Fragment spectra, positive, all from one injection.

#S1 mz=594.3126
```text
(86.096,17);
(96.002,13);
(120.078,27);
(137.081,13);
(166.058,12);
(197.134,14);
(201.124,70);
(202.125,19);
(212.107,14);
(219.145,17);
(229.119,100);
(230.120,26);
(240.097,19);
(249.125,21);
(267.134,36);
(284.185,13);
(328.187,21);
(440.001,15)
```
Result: Tentative composition C28H44N5O9+. (p = 0.58). It comes off at 219 s.
Peaks: 328.187 = C15H26N3O5+ | 284.185 = C15H26NO4+ | 267.134 = C13H19N2O4+ | 249.125 = C13H17N2O3+ | 240.097 = C10H14N3O4+ | 229.119 = C10H17N2O4+ | 219.145 = C8H19N4O3+ | 212.107 = C14H14NO+ | 201.124 = C9H17N2O3+ | 137.081 = C5H13O4+ | 86.096 = C5H12N+
Ranked candidates for C28H43N5O9 [M+H]+: CC(C)CC(NC(=O)C(NC(=O)C(N)CCC(=O)O)C(C)C)C(=O)NC(Cc1ccccc1)C(=O)NC(CO)C(=O)O, p=0.11 | CC(C)C(NC(=O)C(N)CCC(=O)O)C(=O)NC(C(=O)NC(Cc1ccccc1)C(=O)NC(C(=O)O)C(C)O)C(C)C (in silico), p=0.05 | not listed, p=0.84

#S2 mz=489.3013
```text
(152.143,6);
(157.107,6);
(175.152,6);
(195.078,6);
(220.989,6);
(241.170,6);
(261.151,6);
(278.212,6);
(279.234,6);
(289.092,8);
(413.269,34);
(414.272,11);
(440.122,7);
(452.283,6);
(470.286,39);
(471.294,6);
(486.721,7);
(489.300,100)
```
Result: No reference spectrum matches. No confident formula. Small ions: 152.143 C10H18N+. It comes off at 303 s.

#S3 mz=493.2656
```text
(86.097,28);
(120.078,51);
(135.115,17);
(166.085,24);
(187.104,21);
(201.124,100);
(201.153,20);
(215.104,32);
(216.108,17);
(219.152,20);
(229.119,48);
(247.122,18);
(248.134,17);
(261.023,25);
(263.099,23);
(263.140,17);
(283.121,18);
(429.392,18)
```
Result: Tentative composition C24H37N4O7+. It comes off at 234 s.

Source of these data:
Species named by the depositors: Homo sapiens
Mass spectrometer: maXis
Study design: Co-cultures of cystic fibrosis sputum samples with fermented food samples were grown in the WinCF system. Designs include fermented foods alone, sputum alone, sputum with food, and fermented foods at varying pH.
Food sample: FF13
Material: fermented food
Title: CF Sputum vs. Food
